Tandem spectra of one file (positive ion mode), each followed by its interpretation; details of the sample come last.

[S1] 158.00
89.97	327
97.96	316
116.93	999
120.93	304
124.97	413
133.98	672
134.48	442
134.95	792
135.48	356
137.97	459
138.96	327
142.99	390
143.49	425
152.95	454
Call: Likely inorganic or metal-containing ion. This scan alone may not settle the call. Confidence 0.77. Elutes at 2.4 min.

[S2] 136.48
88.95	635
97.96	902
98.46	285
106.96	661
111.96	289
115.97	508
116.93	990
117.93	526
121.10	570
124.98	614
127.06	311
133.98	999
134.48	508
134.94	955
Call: Likely inorganic or metal-containing ion. This scan alone may not settle the call. Confidence 0.63. Elutes at 2.5 min.

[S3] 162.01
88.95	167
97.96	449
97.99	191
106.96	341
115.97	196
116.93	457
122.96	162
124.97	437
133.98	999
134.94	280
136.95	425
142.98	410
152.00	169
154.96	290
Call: Likely inorganic or metal-containing ion. This scan alone may not settle the call. Confidence 0.62. Elutes at 2.5 min.

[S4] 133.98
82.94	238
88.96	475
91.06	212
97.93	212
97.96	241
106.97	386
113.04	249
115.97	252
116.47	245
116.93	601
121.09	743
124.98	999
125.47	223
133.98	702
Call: Likely inorganic or metal-containing ion. This scan alone may not settle the call. Confidence 0.71. Elutes at 2.7 min.

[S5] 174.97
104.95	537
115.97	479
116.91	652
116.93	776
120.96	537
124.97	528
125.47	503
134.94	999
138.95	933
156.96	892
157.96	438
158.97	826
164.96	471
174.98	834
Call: Likely inorganic or metal-containing ion. This scan alone may not settle the call. Confidence 0.65. Elutes at 2.7 min.

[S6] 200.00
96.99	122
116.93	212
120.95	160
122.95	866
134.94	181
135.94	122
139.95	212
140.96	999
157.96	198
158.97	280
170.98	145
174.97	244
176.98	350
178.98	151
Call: Likely inorganic or metal-containing ion. This scan alone may not settle the call. Confidence 0.78. Elutes at 2.8 min.

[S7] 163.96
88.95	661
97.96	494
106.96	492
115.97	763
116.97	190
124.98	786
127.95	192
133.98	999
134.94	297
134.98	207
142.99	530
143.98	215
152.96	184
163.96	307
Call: Likely inorganic or metal-containing ion. This scan alone may not settle the call. Confidence 0.75. Elutes at 2.8 min.

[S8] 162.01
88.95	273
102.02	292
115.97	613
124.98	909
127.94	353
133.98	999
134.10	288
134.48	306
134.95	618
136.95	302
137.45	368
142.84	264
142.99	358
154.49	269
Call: Likely inorganic or metal-containing ion. This scan alone may not settle the call. Confidence 0.54. Elutes at 3.0 min.

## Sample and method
Acquired on: maXis
Run type: blank
Title: CF sinusitis samples
